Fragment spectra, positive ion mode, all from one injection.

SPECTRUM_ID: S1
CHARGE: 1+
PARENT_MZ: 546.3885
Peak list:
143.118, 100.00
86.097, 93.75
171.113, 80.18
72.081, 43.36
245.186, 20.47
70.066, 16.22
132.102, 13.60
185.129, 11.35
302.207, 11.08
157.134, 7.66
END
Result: Low-mass fragments fit 86.097 C5H12N+, 72.081 C4H10N+, 70.066 C4H8N+. Commonly read as 86.097 (leucine or isoleucine immonium), 70.066 (proline immonium), though other structures fit. Eluted at 1.9 min.

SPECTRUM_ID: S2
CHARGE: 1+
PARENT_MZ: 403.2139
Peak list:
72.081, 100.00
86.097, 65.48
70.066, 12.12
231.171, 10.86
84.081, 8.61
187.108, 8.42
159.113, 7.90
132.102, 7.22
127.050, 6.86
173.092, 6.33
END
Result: Low-mass fragments fit 173.092 C7H13N2O3+, 127.050 C5H7N2O2+, 86.097 C5H12N+, 84.081 C5H10N+, 72.081 C4H10N+, 70.066 C4H8N+. Commonly read as 86.097 (leucine or isoleucine immonium), though other structures fit. Eluted at 1.9 min.

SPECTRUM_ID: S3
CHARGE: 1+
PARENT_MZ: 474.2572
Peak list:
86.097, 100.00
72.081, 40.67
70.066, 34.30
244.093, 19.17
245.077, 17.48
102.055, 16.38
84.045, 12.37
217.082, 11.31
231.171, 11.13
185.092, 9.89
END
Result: Ion C20H36N5O8+, likely [M+H]+ of C20H35N5O8; structure open. A better scan would help confirm this. (p = 0.88). Eluted at 1.9 min.
Annotated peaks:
70.066 C4H8N+
72.081 C4H10N+
84.045 C4H6NO+
86.097 C5H12N+
102.055 C4H8NO2+
185.092 C8H13N2O3+
217.082 C8H13N2O5+
231.171 C11H23N2O3+
244.093 C9H14N3O5+
245.077 C9H13N2O6+

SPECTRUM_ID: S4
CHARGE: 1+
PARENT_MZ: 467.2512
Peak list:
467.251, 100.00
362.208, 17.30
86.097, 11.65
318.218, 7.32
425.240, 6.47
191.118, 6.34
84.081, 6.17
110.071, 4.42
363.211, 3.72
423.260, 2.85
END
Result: Tentative composition C22H35N4O7+. (p = 0.72). Eluted at 1.8 min.
Annotated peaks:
84.081 C5H10N+
86.097 C5H12N+
110.071 C5H8N3+
191.118 C11H15N2O+
318.218 C18H28N3O2+
362.208 C19H28N3O4+
423.260 C21H35N4O5+
425.240 C20H33N4O6+
467.251 C22H35N4O7+ (precursor)

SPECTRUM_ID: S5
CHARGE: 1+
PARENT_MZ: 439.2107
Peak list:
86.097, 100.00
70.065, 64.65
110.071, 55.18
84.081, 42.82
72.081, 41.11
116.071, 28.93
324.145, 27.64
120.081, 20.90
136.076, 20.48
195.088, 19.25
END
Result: Low-mass fragments fit 116.071 C5H10NO2+, 86.097 C5H12N+, 84.081 C5H10N+, 72.081 C4H10N+, 70.065 C4H8N+. Commonly read as 86.097 (leucine or isoleucine immonium), 84.081 (lysine or pipecolate immonium), 70.065 (proline immonium), though other structures fit. Eluted at 1.8 min.

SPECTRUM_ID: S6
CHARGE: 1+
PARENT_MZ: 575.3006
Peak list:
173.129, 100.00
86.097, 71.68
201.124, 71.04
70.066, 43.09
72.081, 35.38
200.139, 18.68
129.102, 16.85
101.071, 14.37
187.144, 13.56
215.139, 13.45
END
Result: Ion C24H43N6O10+, likely [M+H]+ of C24H42N6O10; structure open. A better scan would help confirm this. (p = 0.73). Eluted at 1.8 min.
Annotated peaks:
70.066 C4H8N+
72.081 C4H10N+
86.097 C5H12N+
101.071 C4H9N2O+
129.102 C6H13N2O+
173.129 C8H17N2O2+
187.144 C9H19N2O2+
200.139 C9H18N3O2+
201.124 C9H17N2O3+
215.139 C10H19N2O3+

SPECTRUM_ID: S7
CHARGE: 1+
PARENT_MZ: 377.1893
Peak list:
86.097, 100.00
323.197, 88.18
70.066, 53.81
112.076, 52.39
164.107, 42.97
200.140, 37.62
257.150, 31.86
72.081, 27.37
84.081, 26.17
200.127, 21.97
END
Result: Ion C16H29N2O8+, likely [M+H]+ of C16H28N2O8; structure open. (p = 0.72). Eluted at 1.8 min.
Annotated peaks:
70.066 C4H8N+
72.081 C4H10N+
84.081 C5H10N+
86.097 C5H12N+
112.076 C6H10NO+
164.107 C10H14NO+
257.150 C12H21N2O4+

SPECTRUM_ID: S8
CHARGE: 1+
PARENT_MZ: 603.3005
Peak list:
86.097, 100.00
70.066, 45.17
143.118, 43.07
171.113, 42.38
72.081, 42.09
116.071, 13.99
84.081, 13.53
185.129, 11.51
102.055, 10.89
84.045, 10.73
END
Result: Tentative composition C25H43N6O11+. (p = 0.71). Eluted at 1.9 min.
Annotated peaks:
70.066 C4H8N+
72.081 C4H10N+
84.045 C4H6NO+
84.081 C5H10N+
86.097 C5H12N+
102.055 C4H8NO2+
116.071 C5H10NO2+
143.118 C7H15N2O+
171.113 C8H15N2O2+
185.129 C9H17N2O2+

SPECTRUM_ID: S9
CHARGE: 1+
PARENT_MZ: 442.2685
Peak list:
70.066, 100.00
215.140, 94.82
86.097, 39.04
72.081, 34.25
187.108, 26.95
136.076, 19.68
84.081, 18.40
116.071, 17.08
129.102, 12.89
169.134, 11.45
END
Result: Tentative composition C20H36N5O6+. Another ion of the same compound would help confirm this. (p = 0.52). Eluted at 1.8 min.
Annotated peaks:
70.066 C4H8N+
72.081 C4H10N+
84.081 C5H10N+
86.097 C5H12N+
116.071 C5H10NO2+
129.102 C6H13N2O+
136.076 C8H10NO+
169.134 C9H17N2O+
187.108 C8H15N2O3+
215.140 C10H19N2O3+

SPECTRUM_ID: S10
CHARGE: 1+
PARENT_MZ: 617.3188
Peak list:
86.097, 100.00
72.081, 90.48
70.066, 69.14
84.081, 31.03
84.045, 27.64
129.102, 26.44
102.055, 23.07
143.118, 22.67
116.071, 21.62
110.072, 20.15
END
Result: Low-mass fragments fit 116.071 C5H10NO2+, 102.055 C4H8NO2+, 86.097 C5H12N+, 84.081 C5H10N+, 84.045 C4H6NO+, 72.081 C4H10N+, 70.066 C4H8N+. Commonly read as 86.097 (leucine or isoleucine immonium), 84.081 (lysine or pipecolate immonium), 84.045 (glutamate or glutamine fragment), though other structures fit. Eluted at 2.0 min.

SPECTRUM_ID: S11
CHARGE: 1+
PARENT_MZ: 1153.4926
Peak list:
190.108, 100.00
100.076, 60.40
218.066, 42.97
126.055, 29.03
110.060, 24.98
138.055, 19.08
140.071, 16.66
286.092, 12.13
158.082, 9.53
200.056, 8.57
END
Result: Low-mass fragments fit 158.082 C7H12NO3+. Eluted at 1.8 min.

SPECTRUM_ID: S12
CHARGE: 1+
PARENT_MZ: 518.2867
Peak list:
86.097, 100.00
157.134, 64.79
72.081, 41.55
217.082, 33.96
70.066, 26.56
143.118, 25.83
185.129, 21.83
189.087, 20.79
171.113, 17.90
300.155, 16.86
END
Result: Candidate ion formulas, none certain: C27H40N3O7+ 0.14. Low-mass fragments fit 157.134 C8H17N2O+, 86.097 C5H12N+, 72.081 C4H10N+, 70.066 C4H8N+. Commonly read as 86.097 (leucine or isoleucine immonium), 70.066 (proline immonium), though other structures fit. Eluted at 1.9 min.

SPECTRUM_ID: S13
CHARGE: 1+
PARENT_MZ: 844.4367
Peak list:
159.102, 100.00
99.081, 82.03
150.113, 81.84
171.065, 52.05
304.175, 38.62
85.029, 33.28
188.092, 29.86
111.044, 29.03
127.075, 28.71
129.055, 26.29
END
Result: Low-mass fragments fit 159.102 C8H15O3+, 150.113 C6H16NO3+, 111.044 C6H7O2+, 85.029 C4H5O2+. Eluted at 1.8 min.

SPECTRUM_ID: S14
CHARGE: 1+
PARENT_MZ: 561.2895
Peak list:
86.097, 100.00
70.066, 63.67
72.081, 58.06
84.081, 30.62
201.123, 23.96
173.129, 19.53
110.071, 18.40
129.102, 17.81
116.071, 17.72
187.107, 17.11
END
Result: Ion C23H41N6O10+, likely [M+H]+ of C23H40N6O10; structure open. A better scan would help confirm this. (p = 0.81). Eluted at 1.9 min.
Annotated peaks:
70.066 C4H8N+
72.081 C4H10N+
84.081 C5H10N+
86.097 C5H12N+
110.071 C5H8N3+
116.071 C5H10NO2+
129.102 C6H13N2O+
173.129 C8H17N2O2+
187.107 C8H15N2O3+
201.123 C9H17N2O3+

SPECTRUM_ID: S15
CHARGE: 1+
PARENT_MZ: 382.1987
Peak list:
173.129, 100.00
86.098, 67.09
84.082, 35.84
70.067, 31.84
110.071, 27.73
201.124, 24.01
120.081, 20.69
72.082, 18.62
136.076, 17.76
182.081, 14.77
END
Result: Ion C18H28N3O6+, likely [M+H]+ of C18H27N3O6; structure open. Class: Polypeptides. (p = 0.96). Eluted at 1.9 min.
Structure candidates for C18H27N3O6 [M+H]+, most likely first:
0.30 Ser-Leu-Tyr, CC(C)CC(NC(=O)C(N)CO)C(=O)NC(Cc1ccc(O)cc1)C(=O)O
0.12 Ser-Ile-Tyr, CCC(C)C(NC(=O)C(N)CO)C(=O)NC(Cc1ccc(O)cc1)C(=O)O
0.58 not listed
Annotated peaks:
110.071 C5H8N3+
136.076 C8H10NO+
173.129 C8H17N2O2+
182.081 C9H12NO3+
201.124 C9H17N2O3+

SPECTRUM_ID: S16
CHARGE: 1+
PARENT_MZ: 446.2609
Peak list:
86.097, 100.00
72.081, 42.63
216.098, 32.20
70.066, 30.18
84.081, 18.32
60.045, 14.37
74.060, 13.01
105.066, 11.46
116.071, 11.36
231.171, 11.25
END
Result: Tentative composition C19H36N5O7+. (p = 0.84). Eluted at 1.8 min.
Annotated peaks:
60.045 C2H6NO+
70.066 C4H8N+
72.081 C4H10N+
74.060 C3H8NO+
84.081 C5H10N+
86.097 C5H12N+
105.066 C3H9N2O2+
116.071 C5H10NO2+
216.098 C8H14N3O4+
231.171 C11H23N2O3+

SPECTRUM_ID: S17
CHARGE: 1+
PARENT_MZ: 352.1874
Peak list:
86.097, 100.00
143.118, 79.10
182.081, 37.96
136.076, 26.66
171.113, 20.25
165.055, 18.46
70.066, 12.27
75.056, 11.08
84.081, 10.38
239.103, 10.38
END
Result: [M+H]+ of C17H25N3O5; a weak lead is Gly-Ile-Tyr, CCC(C)C(NC(=O)CN)C(=O)NC(Cc1ccc(O)cc1)C(=O)O or something close to it. (p = 0.51). Eluted at 1.8 min.
Structure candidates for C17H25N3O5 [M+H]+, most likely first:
0.07 Gly-Leu-Tyr, CC(C)CC(NC(=O)CN)C(=O)NC(Cc1ccc(O)cc1)C(=O)O
0.06 Gly-Ile-Tyr, CCC(C)C(NC(=O)CN)C(=O)NC(Cc1ccc(O)cc1)C(=O)O
0.06 Ile-Gly-Tyr, CCC(C)C(N)C(=O)NCC(=O)NC(Cc1ccc(O)cc1)C(=O)O
0.05 Leu-Gly-Tyr, CC(C)CC(N)C(=O)NCC(=O)NC(Cc1ccc(O)cc1)C(=O)O
0.76 not listed
Annotated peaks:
70.066 C4H8N+
75.056 C2H7N2O+
84.081 C5H10N+
86.097 C5H12N+
136.076 C8H10NO+
143.118 C7H15N2O+
165.055 C9H9O3+
171.113 C8H15N2O2+
182.081 C9H12NO3+
239.103 C11H15N2O4+

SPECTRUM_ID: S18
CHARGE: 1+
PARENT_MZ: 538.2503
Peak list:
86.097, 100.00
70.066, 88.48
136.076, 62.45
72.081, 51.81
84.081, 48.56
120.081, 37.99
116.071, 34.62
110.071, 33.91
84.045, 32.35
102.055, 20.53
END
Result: Ion C24H36N5O9+, likely [M+H]+ of C24H35N5O9; structure open. A better scan would help confirm this. (p = 0.82). Eluted at 1.9 min.
Structure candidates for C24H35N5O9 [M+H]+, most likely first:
0.17 CC(C)C(NC(=O)C(CCC(=O)O)NC(=O)C(Cc1ccc(O)cc1)NC(=O)C(N)CCC(N)=O)C(=O)O (in silico)
0.83 not listed
Annotated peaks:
70.066 C4H8N+
72.081 C4H10N+
84.045 C4H6NO+
84.081 C5H10N+
86.097 C5H12N+
102.055 C4H8NO2+
110.071 C5H8N3+
116.071 C5H10NO2+
136.076 C8H10NO+

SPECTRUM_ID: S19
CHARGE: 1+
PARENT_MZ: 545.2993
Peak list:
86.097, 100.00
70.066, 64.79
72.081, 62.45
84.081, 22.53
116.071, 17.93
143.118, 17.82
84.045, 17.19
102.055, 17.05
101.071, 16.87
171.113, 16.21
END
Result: Low-mass fragments fit 116.071 C5H10NO2+, 102.055 C4H8NO2+, 101.071 C4H9N2O+, 86.097 C5H12N+, 84.081 C5H10N+, 84.045 C4H6NO+, 72.081 C4H10N+, 70.066 C4H8N+. Commonly read as 86.097 (leucine or isoleucine immonium), 84.081 (lysine or pipecolate immonium), 84.045 (glutamate or glutamine fragment), though other structures fit. Eluted at 2.0 min.

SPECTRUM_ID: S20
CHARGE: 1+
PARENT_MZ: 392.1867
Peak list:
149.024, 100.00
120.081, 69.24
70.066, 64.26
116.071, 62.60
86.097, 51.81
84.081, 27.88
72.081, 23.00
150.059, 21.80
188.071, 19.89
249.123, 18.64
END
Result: [M+H]+ of C16H29N3O6S; a weak lead is Glu-Leu-Met, CSCCC(NC(=O)C(CC(C)C)NC(=O)C(N)CCC(=O)O)C(=O)O or something close to it. A better scan would help confirm this. (p = 0.51). Eluted at 1.8 min.
Structure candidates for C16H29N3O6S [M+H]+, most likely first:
0.33 Glu-Leu-Met, CSCCC(NC(=O)C(CC(C)C)NC(=O)C(N)CCC(=O)O)C(=O)O
0.67 not listed
Annotated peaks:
70.066 C4H8N+
72.081 C4H10N+
84.081 C5H10N+
86.097 C5H12N+
116.071 C5H10NO2+
149.024 C8H5O3+
150.059 C5H12NO2S+
188.071 C11H10NO2+
249.123 C13H17N2O3+

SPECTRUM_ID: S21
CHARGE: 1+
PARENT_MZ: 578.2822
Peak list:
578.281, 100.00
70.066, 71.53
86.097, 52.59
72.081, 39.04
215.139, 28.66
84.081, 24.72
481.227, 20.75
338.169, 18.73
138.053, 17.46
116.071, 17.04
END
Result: Ion C25H41N5NaO9+, likely [M+Na]+ of C25H41N5O9; structure open. A better scan would help confirm this. (p = 0.81). Eluted at 1.9 min.
Annotated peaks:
70.066 C4H8N+
72.081 C4H10N+
84.081 C5H10N+
86.097 C5H12N+
116.071 C5H10NO2+
138.053 C5H9NNaO2+
215.139 C10H19N2O3+
578.281 C25H41N5NaO9+ (precursor)

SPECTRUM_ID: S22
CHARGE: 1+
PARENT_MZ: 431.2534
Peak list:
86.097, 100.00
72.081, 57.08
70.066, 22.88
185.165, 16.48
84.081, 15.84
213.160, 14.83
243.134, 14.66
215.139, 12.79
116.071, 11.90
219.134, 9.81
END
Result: [M+H]+ of C19H34N4O7; a weak lead is CCC(C)C(N)C(=O)NC(C)C(=O)NC(C(=O)NC(CCC(=O)O)C(=O)O)C(C)C or something close to it. (p = 0.51). Eluted at 1.8 min.
Annotated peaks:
70.066 C4H8N+
72.081 C4H10N+
84.081 C5H10N+
86.097 C5H12N+
116.071 C5H10NO2+
185.165 C10H21N2O+
213.160 C11H21N2O2+
215.139 C10H19N2O3+
219.134 C9H19N2O4+
243.134 C11H19N2O4+

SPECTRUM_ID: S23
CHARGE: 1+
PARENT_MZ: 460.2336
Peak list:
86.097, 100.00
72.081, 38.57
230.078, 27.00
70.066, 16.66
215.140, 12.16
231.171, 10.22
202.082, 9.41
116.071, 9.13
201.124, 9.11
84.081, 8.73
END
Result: Low-mass fragments fit 116.071 C5H10NO2+, 86.097 C5H12N+, 84.081 C5H10N+, 72.081 C4H10N+, 70.066 C4H8N+. Commonly read as 70.066 (proline immonium), though other structures fit. Eluted at 1.9 min.

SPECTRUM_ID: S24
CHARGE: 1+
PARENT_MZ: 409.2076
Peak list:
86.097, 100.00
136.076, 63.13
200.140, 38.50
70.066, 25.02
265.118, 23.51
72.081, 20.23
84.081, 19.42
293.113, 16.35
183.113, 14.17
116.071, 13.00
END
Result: Ion C19H29N4O6+, likely [M+H]+ of C19H28N4O6; structure open. Class: Polypeptides. A better scan would help confirm this. (p = 0.82). Eluted at 1.8 min.
Structure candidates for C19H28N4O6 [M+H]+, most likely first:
0.08 Asn-Tyr-Ile, CCC(C)C(NC(=O)C(Cc1ccc(O)cc1)NC(=O)C(N)CC(N)=O)C(=O)O
0.06 Asn-Tyr-Leu, CC(C)CC(NC(=O)C(Cc1ccc(O)cc1)NC(=O)C(N)CC(N)=O)C(=O)O
0.86 not listed
Annotated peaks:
70.066 C4H8N+
72.081 C4H10N+
84.081 C5H10N+
86.097 C5H12N+
116.071 C5H10NO2+
136.076 C8H10NO+
183.113 C9H15N2O2+
200.140 C9H18N3O2+
265.118 C13H17N2O4+
293.113 C14H17N2O5+

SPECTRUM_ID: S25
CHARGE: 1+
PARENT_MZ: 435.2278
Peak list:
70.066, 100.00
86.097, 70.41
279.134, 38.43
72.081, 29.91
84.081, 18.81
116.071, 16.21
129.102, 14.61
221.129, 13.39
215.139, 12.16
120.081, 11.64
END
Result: Candidate ion formulas, none certain: C26H31N2O4+ 0.42. Low-mass fragments fit 116.071 C5H10NO2+, 86.097 C5H12N+, 84.081 C5H10N+, 72.081 C4H10N+, 70.066 C4H8N+. Commonly read as 86.097 (leucine or isoleucine immonium), 84.081 (lysine or pipecolate immonium), 70.066 (proline immonium), though other structures fit. Eluted at 1.9 min.

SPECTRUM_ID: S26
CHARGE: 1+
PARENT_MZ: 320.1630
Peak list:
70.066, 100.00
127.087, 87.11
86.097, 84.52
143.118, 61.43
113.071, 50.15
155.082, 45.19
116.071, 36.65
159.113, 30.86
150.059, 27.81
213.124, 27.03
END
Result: Tentative composition C16H22N3O4+. (p = 0.72). Eluted at 1.9 min.
Structure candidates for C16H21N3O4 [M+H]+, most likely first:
0.13 Pro-Gly-Phe, O=C(CNC(=O)C1CCCN1)NC(Cc1ccccc1)C(=O)O
0.08 Phe-Pro-Gly, NC(Cc1ccccc1)C(=O)N1CCCC1C(=O)NCC(=O)O
0.06 Gly-Pro-Phe, NCC(=O)N1CCCC1C(=O)NC(Cc1ccccc1)C(=O)O
0.73 not listed
Annotated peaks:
70.066 C4H8N+
86.097 C5H12N+
113.071 C5H9N2O+
116.071 C5H10NO2+
127.087 C6H11N2O+
143.118 C7H15N2O+
155.082 C7H11N2O2+
159.113 C7H15N2O2+
213.124 C10H17N2O3+

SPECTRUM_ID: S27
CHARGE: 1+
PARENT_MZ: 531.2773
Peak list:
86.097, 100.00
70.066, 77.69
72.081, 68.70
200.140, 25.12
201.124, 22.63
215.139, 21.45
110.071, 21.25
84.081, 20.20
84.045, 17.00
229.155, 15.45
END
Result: Low-mass fragments fit 86.097 C5H12N+, 84.081 C5H10N+, 84.045 C4H6NO+, 72.081 C4H10N+, 70.066 C4H8N+. Commonly read as 86.097 (leucine or isoleucine immonium), 84.081 (lysine or pipecolate immonium), 84.045 (glutamate or glutamine fragment), though other structures fit. Eluted at 2.0 min.

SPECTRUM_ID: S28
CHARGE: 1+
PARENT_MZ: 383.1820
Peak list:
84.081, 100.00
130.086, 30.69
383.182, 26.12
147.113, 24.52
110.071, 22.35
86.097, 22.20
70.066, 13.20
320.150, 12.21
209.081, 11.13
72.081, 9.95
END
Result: Tentative composition C18H27N2O7+. (p = 0.50). Eluted at 1.9 min.
Annotated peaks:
70.066 C4H8N+
72.081 C4H10N+
84.081 C5H10N+
86.097 C5H12N+
130.086 C6H12NO2+
147.113 C6H15N2O2+
209.081 C11H13O4+
320.150 C17H22NO5+
383.182 C18H27N2O7+ (precursor)

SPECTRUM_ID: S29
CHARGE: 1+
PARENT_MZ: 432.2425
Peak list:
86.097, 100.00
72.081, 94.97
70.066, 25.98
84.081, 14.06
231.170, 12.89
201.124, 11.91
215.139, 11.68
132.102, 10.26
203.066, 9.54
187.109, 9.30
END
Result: Tentative composition C18H34N5O7+. A better scan would help confirm this. (p = 0.52). Eluted at 1.9 min.
Annotated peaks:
70.066 C4H8N+
72.081 C4H10N+
84.081 C5H10N+
86.097 C5H12N+
132.102 C6H14NO2+
187.109 C8H15N2O3+
201.124 C9H17N2O3+
203.066 C7H11N2O5+
215.139 C10H19N2O3+
231.170 C11H23N2O3+

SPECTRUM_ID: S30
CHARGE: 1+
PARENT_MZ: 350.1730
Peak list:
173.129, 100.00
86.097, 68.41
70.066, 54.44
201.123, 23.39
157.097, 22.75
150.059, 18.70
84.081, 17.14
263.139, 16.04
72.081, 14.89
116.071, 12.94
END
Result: Ion C14H28N3O5S+, likely [M+H]+ of C14H27N3O5S; structure open. Class: Carboxylic acids and derivatives. (p = 0.99). Eluted at 1.9 min.
Structure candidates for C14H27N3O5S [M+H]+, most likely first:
0.30 Ser-Ile-Met, CCC(C)C(NC(=O)C(N)CO)C(=O)NC(CCSC)C(=O)O
0.16 Ser-Leu-Met, CSCCC(NC(=O)C(CC(C)C)NC(=O)C(N)CO)C(=O)O
0.54 not listed
Annotated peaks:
70.066 C4H8N+
72.081 C4H10N+
84.081 C5H10N+
86.097 C5H12N+
116.071 C5H10NO2+
150.059 C5H12NO2S+
157.097 C7H13N2O2+
173.129 C8H17N2O2+
201.123 C9H17N2O3+
263.139 C14H19N2O3+

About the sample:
Species: Mus musculus
Instrument: Q Exactive
Material: feces
Method: C18 UHPLC, Q Exactive, positive mode
Strain: C57BL/6N
Title: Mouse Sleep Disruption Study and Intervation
